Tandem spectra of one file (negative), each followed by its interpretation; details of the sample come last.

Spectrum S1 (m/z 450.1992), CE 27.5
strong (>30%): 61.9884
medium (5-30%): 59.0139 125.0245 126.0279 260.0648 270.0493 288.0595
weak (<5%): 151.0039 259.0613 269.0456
Small ions: 125.0245 C6H5O3-, 59.0139 C2H3O2-.

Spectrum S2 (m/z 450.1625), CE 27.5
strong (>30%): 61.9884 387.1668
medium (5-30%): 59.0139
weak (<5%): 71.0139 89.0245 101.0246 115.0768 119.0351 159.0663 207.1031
Small ions: 59.0139 C2H3O2-. Tentative formulas, best first: C18H28NO12- (score 0.79, explains 97%).

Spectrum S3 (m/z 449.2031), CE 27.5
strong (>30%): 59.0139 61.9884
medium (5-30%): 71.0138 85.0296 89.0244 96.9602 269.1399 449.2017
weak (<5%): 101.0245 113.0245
Small ions: 89.0244 C3H5O3-, 85.0296 C4H5O2-, 71.0138 C3H3O2-, 59.0139 C2H3O2-. Tentative formulas, best first: C21H29N4O7- (score 0.12, explains 91%).

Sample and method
Species named by the depositors: Cercis glabra
Mass spectrometer: Q Exactive
Data set: Reference metabolome of Cercis glabra, several tissues, redundant spectra removed
